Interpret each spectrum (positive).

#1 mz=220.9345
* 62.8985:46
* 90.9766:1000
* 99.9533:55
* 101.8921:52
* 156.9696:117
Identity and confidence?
Likely inorganic or metal-containing ion. Estimated probability 0.65. RT 4.2 min.

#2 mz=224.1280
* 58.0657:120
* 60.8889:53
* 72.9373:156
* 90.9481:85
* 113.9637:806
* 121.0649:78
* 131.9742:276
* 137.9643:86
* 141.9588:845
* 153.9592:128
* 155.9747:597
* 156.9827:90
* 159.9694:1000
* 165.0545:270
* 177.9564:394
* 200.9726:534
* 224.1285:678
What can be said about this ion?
Ion formula probably C12H18NO3+. The call may need more than this one scan. Much of the strong signal is not assigned to this ion. RT 4.9 min.

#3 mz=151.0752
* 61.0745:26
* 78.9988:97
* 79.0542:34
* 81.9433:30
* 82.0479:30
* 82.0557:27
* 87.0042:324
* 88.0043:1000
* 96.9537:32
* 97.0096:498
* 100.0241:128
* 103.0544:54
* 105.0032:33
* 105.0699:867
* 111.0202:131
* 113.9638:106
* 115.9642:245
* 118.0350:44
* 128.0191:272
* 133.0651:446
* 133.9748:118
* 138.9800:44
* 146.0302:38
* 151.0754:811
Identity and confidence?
The ion is C9H11O2+. This scan alone may not settle the call. Much of the strong signal is not assigned to this ion. RT 6.1 min.

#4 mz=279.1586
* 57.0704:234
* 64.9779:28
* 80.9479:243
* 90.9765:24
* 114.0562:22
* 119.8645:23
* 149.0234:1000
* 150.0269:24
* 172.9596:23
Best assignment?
Tentative formulas, best first: C16H23O4+ (51% of fragment height). If right, neutral C16H22O4, [M+H]+. Assuming C16H23O4+: main product ions: 149.0234 C8H5O3+, 57.0704 C4H9+. RT 6.7 min.

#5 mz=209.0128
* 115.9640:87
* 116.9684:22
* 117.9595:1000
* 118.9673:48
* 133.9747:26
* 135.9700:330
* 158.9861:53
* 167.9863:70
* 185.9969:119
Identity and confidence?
Likely inorganic or metal-containing ion. Estimated probability 0.80. RT 11.9 min.

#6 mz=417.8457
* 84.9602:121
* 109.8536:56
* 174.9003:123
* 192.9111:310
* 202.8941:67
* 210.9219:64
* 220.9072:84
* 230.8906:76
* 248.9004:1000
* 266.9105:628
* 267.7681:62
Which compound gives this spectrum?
Likely inorganic or metal-containing ion. Estimated probability 0.80. RT 12.1 min.

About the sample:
Mass spectrometer: Q Exactive
Run type: blank
Project: ONR Primary - Rat - fecal
